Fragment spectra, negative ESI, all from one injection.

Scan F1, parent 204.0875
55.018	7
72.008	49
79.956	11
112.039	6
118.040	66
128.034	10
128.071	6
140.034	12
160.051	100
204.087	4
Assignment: The ion is C8H14NO5-. Some main peaks are unassigned, so the spectrum may be mixed. The spectrum may be mixed. RT 1.2 min. Energy setting: 57.

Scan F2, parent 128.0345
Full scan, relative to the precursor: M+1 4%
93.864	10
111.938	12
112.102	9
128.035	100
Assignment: Tentative composition C5H6NO3-. RT 1.1 min. Energy setting: 57.

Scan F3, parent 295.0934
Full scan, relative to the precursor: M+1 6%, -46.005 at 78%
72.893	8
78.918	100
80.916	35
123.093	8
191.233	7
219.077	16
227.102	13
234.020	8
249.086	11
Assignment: Tentative composition C13H15N2O6-. Some main peaks are unassigned, so the spectrum may be mixed. RT 1.3 min. Energy setting: 57.

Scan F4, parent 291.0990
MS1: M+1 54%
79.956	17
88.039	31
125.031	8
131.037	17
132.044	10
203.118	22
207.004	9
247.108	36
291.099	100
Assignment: Losses from the precursor: CO2 to 247.108. No formula scored well. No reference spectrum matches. RT 1.1 min. Energy setting: 57.

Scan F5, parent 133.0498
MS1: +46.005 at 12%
71.013	52	C3H3O2- (C2H6O2 lost)
72.992	86	C2HO3- (C3H8O lost)
87.044	100	C4H7O2- (CH2O2 lost)
89.937	61
105.038	49
115.920	89
133.050	95	C5H9O4- (precursor)
Assignment: Tentative composition C5H9O4-. (p = 0.88). RT 1.1 min. Energy setting: 57.

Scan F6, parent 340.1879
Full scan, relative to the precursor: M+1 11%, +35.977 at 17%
114.844	7
116.071	18	C5H10NO2-
130.087	31	C6H12NO2-
340.189	100	C16H26N3O5- (precursor)
Assignment: C16H26N3O5-; most likely C16H27N3O5 as [M-H]-. No structure assigned. This scan alone may not settle the call. (p = 0.91). RT 1.1 min. Energy setting: 57.

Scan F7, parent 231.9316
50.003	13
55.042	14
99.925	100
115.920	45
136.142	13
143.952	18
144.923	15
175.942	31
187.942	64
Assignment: Reads as inorganic or metal-containing ion. (p = 0.80). RT 1.1 min. Energy setting: 57.

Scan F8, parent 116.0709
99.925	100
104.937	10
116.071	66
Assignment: The ion is C5H10NO2-. This scan alone may not settle the call. The spectrum may be mixed. RT 1.1 min. Energy setting: 57.

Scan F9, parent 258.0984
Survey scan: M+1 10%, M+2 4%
128.071	55	C6H10NO2- (C5H6O4 lost)
135.006	12
203.178	12
214.108	100	C10H16NO4- (CO2 lost)
214.128	19
219.846	13
221.780	13
221.843	23
223.091	12
258.097	56	C11H16NO6- (precursor)
Assignment: Tentative composition C11H16NO6-. This scan alone may not settle the call. (p = 0.70). RT 1.3 min. Energy setting: 57.

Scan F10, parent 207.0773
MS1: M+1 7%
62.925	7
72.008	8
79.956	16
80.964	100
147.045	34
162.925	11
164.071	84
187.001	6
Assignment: The ion is C10H11N2O3-. RT 1.2 min. Energy setting: 57.

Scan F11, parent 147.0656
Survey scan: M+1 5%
59.013	22	C2H3O2- (C4H8O2 lost)
68.995	13
71.049	33	C4H7O- (C2H4O3 lost)
85.028	85	C4H5O2- (C2H6O2 lost)
87.925	22
90.038	11
101.024	39	C4H5O3- (C2H6O lost)
102.948	34
103.040	32	C4H7O3- (C2H4O lost)
147.066	100	C6H11O4- (precursor)
Assignment: Tentative composition C6H11O4-. (p = 0.88). RT 1.2 min. Energy setting: 57.

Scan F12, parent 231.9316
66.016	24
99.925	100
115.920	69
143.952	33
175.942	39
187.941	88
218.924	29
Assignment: Reads as inorganic or metal-containing ion. (p = 0.80). RT 1.2 min. Energy setting: 57.

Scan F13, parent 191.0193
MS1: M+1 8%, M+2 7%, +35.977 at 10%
78.918	6
85.029	26	C4H5O2- (C2H2O5 lost)
87.008	48	C3H3O3- (C3H4O4 lost)
87.924	19
102.948	100
111.008	97	C5H3O3- (CH4O4 lost)
123.946	9
129.018	8	C5H5O4- (CH2O3 lost)
146.938	31
191.020	14	C6H7O7- (precursor)
Assignment: Likely Citric acid, O=C(O)CC(O)(CC(=O)O)C(=O)O (C6H8O7, [M-H]-). Class: Carboxylic acids and derivatives. (p = 0.87). RT 1.2 min. Energy setting: 57.
Structure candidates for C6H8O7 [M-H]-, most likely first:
- Citric acid, O=C(O)CC(O)(CC(=O)O)C(=O)O 87%
- none of these 13%

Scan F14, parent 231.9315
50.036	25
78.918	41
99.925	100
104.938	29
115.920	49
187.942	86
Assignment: Reads as inorganic or metal-containing ion. (p = 0.65). RT 1.3 min. Energy setting: 57.

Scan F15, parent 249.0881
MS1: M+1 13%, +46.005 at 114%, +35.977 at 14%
78.918	48
84.008	7	C3H2NO2- (C9H11NO2 lost)
99.019	20	C3H3N2O2- (C9H10O2 lost)
111.019	13	C4H3N2O2- (C8H10O2 lost)
113.035	47	C4H5N2O2- (C8H8O2 lost)
119.050	24	C8H7O- (C4H6N2O3 lost)
164.853	7
174.055	7	C10H8NO2- (C2H5NO2 lost)
219.078	100	C11H11N2O3- (CH2O lost)
239.752	7
Assignment: Likely Cyclo-(D-seryl-tyrosyl), O=C1NC(Cc2ccc(O)cc2)C(=O)NC1CO or a close isomer (C12H14N2O4, [M-H]-). Class: Carboxylic acids and derivatives. (p = 0.75). RT 1.3 min. Energy setting: 57.
Structure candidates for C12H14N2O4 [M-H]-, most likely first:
- Cyclo-(D-seryl-tyrosyl), O=C1NC(Cc2ccc(O)cc2)C(=O)NC1CO 75%
- none of these 25%

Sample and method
Instrument: Thermo Q Exactive HF hybrid Orbitrap
Run type: medium control
Material: bacterial growth medium
Dose: 20 µM
Medium: Brain Heart Infusion
Treatment: Imipraminehydrochloride
Dataset: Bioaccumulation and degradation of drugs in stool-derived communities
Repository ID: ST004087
